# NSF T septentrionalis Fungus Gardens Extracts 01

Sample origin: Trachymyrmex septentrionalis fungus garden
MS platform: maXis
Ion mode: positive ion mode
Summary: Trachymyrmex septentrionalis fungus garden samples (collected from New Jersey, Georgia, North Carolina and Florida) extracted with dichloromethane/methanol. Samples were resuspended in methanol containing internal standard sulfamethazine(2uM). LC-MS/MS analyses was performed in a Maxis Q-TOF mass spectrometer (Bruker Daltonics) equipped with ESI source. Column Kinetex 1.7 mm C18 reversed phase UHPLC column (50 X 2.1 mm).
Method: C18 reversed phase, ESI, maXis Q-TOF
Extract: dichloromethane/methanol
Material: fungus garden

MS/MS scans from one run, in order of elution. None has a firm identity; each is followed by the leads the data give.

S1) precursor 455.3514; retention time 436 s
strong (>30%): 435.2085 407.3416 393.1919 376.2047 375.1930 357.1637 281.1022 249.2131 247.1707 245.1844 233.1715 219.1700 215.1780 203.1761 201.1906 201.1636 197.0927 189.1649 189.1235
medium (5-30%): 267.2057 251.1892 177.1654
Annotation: Ion formula probably C30H47O3+. Some main peaks are unassigned, so the spectrum may be mixed.

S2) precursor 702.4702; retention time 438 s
strong (>30%): 184.0738 [C5H15NO4P+]
medium (5-30%): 655.1541 592.4483 [C35H63NO4P+] 565.3394 559.3363 [C29H52O8P+] 525.3700 [C30H54O5P+] 494.3538 [C29H51O4P+•] 477.3754 464.1261 448.1733 [C19H31NO9P+] 404.2002 375.2213 371.2276 363.2158 [C21H31O5+] 362.2424 354.1552 335.2299 284.2203 269.1926 266.2148 264.2283 184.1340
Annotation: A weak lead: PS 31:1, C37H70NO10P, [M+H-H2O]+. Estimated probability 0.57.

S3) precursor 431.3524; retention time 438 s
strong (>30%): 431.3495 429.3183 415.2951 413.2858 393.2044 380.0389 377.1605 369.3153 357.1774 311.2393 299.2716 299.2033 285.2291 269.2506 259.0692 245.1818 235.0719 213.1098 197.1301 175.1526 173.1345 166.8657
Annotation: Ion formula probably C28H47O3+. A better scan would help confirm this. Some main peaks are unassigned, so the spectrum may be mixed.

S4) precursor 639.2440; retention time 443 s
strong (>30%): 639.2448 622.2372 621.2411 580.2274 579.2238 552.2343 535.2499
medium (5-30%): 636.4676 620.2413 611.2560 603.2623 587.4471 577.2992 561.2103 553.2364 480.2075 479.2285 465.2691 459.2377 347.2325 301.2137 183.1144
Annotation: Composition C35H35N4O8+; not identified further. A better scan would help confirm this.

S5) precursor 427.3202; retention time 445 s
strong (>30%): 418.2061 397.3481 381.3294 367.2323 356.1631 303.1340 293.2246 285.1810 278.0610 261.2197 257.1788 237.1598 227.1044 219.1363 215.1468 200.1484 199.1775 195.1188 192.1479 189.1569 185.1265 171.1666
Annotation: Ion formula probably C28H43O3+. Some main peaks are unassigned, so the spectrum may be mixed.

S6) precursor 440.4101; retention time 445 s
strong (>30%): 341.3189 [C25H41+ loss of C2H13NO3] 340.3192 [C21H42NO2+] 283.2635 [C18H35O2+]
medium (5-30%): 440.4098 [C27H54NO3+ precursor] 413.3642 366.3298 356.1063 339.3225 316.2195 300.2856 277.2099 272.0681 255.1304 253.1933 240.1500 239.1422 215.1596 211.1476 205.1226 203.1762 191.1451 184.1659
Annotation: Ion formula probably C27H54NO3+. Estimated probability 0.78.

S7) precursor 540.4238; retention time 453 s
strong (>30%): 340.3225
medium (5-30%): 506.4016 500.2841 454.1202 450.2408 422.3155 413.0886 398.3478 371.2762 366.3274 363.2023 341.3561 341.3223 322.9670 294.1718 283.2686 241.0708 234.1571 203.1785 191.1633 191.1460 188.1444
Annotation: Ion formula probably C31H58NO6+. A better scan would help confirm this.

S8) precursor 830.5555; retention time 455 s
strong (>30%): 184.0725 [C5H15NO4P+]
medium (5-30%): 830.5591 [C44H81NO11P+ precursor] 827.5071 826.9722 814.4943 803.0723 752.4697 730.5779 727.4931 613.3454 596.2292 539.7714 465.3700 [C25H54O5P+] 443.3392 410.2125 [C28H28NO2+] 367.2108 [C20H31O6+] 344.1945 336.0459 327.2401 316.1835 291.2329 [C19H31O2+] 211.0562
Annotation: Ion formula probably C44H81NO11P+. A better scan would help confirm this. Estimated probability 0.86.
